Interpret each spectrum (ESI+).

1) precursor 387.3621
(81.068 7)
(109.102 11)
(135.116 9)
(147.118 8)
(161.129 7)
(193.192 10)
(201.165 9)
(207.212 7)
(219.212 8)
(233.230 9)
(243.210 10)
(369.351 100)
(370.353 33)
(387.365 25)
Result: Best ion formula, uncertain: C27H47O+. This ion alone may not settle the call. Observed at 9.3 min.
Peak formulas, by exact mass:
  387.365: C27H47O+ (precursor)
  369.351: C27H45+ (H2O lost)
  243.210: C18H27+
  135.116: C10H15+
  109.102: C8H13+

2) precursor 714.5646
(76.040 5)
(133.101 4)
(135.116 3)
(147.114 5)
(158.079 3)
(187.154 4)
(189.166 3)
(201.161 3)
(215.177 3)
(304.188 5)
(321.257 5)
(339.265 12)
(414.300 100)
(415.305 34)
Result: Likely formula C44H75NO6 ([M+H]+, ion C44H76NO6+). Likely class: Steroids and steroid derivatives. Observed at 9.3 min.
Structure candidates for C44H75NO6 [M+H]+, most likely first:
  CCCCCCCCC=CCCCCCCCC(=O)OC1CCC2(C)C(CCC3C2CC(O)C2(C)C(C(C)CCC(=O)NCC(=O)O)CCC32)C1 (in silico) 0.14
  not listed 0.86
Peak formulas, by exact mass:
  414.300: C26H40NO3+
  339.265: C24H35O+
  321.257: C24H33+
  133.101: C10H13+
  76.040: C2H6NO2+

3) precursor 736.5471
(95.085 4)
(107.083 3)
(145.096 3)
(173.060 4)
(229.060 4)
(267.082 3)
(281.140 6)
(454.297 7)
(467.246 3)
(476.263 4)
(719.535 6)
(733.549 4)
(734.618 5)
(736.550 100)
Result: Best ion formula, uncertain: C44H75NNaO6+. This ion alone may not settle the call. Observed at 9.3 min.

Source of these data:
Species: Homo sapiens
Instrument: maXis
Run details: extract: methanol-water (1:1); clinical group: liver cirrhosis; method: reverse phase C18, ESI positive, maXis II; material: feces
Dataset: twin study
Accession: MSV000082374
